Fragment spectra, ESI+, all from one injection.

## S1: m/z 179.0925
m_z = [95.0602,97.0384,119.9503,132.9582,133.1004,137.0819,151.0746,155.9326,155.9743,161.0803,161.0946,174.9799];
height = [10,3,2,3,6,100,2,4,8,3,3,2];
Ion formula probably C8H11N4O+. Retention time: 1515 s.
Peaks: 137.0819 C6H9N4+ loss of C2H2O; 95.0602 C5H7N2+ loss of C3H4N2O

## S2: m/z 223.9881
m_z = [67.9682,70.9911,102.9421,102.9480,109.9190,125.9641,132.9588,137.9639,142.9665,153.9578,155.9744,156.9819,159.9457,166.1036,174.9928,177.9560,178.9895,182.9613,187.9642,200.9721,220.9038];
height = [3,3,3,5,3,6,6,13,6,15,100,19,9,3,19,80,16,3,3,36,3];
Likely inorganic or metal-containing ion. Retention time: 1501 s.

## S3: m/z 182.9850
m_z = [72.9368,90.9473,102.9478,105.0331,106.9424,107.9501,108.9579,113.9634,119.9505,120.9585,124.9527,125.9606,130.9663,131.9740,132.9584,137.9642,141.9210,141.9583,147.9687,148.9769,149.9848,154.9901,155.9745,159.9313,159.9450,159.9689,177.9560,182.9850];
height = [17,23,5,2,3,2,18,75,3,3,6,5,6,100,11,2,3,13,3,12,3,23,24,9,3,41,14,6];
Likely inorganic or metal-containing ion. Retention time: 1498 s.

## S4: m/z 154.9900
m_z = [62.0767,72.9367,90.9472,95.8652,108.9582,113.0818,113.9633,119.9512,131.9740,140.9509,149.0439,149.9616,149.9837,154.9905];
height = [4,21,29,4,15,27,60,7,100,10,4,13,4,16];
Likely inorganic or metal-containing ion. Retention time: 1502 s.

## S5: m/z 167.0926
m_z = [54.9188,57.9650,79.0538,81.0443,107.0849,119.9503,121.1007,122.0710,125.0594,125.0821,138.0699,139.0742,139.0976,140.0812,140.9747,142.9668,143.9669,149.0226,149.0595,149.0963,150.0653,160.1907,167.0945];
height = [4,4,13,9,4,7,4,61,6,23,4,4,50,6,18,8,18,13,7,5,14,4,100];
Neutral losses: NH3 to 150.0653, CO to 139.0976, C2H2O to 125.0821, CH3NO to 122.0710. Formula candidates: C7H11N4O+ 0.92. Under C7H11N4O+: peaks explained: 150.0653 C7H8N3O+, 140.0812 C6H10N3O+, 139.0976 C6H11N4+, 125.0821 C5H9N4+, 122.0710 C6H8N3+, 81.0443 C4H5N2+. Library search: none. Retention time: 1518 s.

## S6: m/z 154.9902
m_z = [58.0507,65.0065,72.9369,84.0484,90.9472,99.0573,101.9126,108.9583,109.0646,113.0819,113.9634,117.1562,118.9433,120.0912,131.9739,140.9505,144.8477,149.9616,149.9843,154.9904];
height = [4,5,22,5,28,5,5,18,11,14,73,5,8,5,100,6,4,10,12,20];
Likely inorganic or metal-containing ion. Retention time: 1504 s.

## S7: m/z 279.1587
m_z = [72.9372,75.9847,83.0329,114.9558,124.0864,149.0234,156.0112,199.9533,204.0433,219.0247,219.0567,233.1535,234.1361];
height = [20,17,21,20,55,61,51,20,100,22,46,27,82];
Ion formula probably C16H23O4+. Retention time: 1515 s.

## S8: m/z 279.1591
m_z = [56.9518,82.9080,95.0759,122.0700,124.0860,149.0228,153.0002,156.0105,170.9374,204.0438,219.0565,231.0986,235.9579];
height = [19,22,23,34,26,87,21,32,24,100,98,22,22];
Ion formula probably C16H23O4+. Retention time: 1504 s.

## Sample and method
MS platform: Q Exactive
Run type: blank
Data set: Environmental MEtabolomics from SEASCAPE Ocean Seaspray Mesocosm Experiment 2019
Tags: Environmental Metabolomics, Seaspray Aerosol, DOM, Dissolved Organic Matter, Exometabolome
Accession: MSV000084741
